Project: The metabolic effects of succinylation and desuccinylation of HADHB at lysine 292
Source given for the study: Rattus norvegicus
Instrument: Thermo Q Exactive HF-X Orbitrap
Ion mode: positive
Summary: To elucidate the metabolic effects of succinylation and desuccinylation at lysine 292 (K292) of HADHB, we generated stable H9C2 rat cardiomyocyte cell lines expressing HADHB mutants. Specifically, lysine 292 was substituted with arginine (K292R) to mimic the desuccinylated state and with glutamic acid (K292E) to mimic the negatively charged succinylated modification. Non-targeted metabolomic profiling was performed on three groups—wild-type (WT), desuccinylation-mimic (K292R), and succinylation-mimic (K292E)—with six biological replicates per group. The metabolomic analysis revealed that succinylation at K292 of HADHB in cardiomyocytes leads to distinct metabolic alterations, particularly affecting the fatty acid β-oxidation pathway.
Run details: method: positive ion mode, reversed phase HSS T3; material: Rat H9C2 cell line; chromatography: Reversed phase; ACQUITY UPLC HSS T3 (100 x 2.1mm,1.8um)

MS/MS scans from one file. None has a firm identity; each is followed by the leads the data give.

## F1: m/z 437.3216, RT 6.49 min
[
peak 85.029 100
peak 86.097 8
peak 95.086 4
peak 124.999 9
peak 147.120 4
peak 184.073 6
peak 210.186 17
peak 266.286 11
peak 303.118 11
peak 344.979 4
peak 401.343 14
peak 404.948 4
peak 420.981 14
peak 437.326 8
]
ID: Small ions: 86.097 C5H12N+, 85.029 C4H5O2+.

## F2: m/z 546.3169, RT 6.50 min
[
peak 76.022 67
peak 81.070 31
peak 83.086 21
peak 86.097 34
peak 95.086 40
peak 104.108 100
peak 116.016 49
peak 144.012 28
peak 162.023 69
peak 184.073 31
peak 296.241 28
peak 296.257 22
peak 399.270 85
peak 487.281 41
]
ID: Small ions: 104.108 C5H14NO+, 95.086 C7H11+, 86.097 C5H12N+, 83.086 C6H11+, 81.070 C6H9+. Often a marker: 104.108 (choline); isomers are possible.

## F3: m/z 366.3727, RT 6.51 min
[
peak 55.055 40 (C4H7+)
peak 57.070 77 (C4H9+)
peak 67.055 28 (C5H7+)
peak 69.070 100 (C5H9+)
peak 71.086 49 (C5H11+)
peak 81.070 54 (C6H9+)
peak 83.086 94 (C6H11+)
peak 85.101 28 (C6H13+)
peak 95.086 57 (C7H11+)
peak 97.102 78 (C7H13+)
peak 109.102 36 (C8H13+)
peak 111.117 30 (C8H15+)
peak 121.101 34 (C9H13+)
peak 135.116 35
]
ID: C24H48NO+; most likely C24H47NO as [M+H]+. No structure assigned. Class: Fatty Acyls. Confidence 0.93.

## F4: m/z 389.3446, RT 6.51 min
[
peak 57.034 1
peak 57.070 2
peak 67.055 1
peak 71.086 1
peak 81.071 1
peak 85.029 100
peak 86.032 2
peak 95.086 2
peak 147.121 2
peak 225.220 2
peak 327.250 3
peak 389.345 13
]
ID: Small ions: 85.029 C4H5O2+. Ranked ion formulas (unconfirmed): C23H49O2S+ (81% of fragment height).

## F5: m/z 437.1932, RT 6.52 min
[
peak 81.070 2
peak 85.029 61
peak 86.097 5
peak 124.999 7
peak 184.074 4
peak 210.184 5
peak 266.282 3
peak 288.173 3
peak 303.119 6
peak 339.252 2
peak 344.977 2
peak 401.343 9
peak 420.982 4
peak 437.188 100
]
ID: Small ions: 86.097 C5H12N+, 85.029 C4H5O2+.

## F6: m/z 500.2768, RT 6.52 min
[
peak 57.070 27 (C4H9+)
peak 62.061 47 (C2H8NO+)
peak 67.055 45 (C5H7+)
peak 71.086 39 (C5H11+)
peak 79.055 44 (C6H7+)
peak 81.070 38 (C6H9+)
peak 86.097 31 (C5H12N+)
peak 89.061 100
peak 91.055 44 (C7H7+)
peak 93.070 43 (C7H9+)
peak 95.086 33 (C7H11+)
peak 119.086 28 (C9H11+)
peak 131.086 29 (C10H11+)
peak 133.086 41
]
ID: Ion formula probably C25H43NO7P+. Confidence 0.83.

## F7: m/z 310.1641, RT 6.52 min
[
peak 55.055 17 (C4H7+)
peak 57.070 22 (C4H9+)
peak 67.055 17 (C5H7+)
peak 69.070 28 (C5H9+)
peak 71.050 37 (C4H7O+)
peak 71.086 15 (C5H11+)
peak 81.070 23 (C6H9+)
peak 83.086 25 (C6H11+)
peak 95.086 22 (C7H11+)
peak 107.086 14 (C8H11+)
peak 135.081 60 (C9H11O+)
peak 145.064 100
peak 163.075 29 (C10H11O2+)
peak 205.122 62
]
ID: C16H24NO5+; most likely C16H20O5 as [M+NH4]+. No structure assigned. Confidence 0.98.

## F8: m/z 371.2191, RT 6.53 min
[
peak 57.070 46 (C4H9+)
peak 71.086 47 (C5H11+)
peak 73.047 18
peak 85.029 65 (C4H5O2+)
peak 85.102 32 (C6H13+)
peak 89.060 62 (C4H9O2+)
peak 91.058 20
peak 98.984 13 (H4O4P+)
peak 124.999 43
peak 133.086 21 (C6H13O3+)
peak 145.064 100
peak 146.069 30
peak 177.091 19
peak 285.010 15
]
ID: Ion formula probably C16H36O7P+. The call may need more than this one scan. Confidence 0.54.
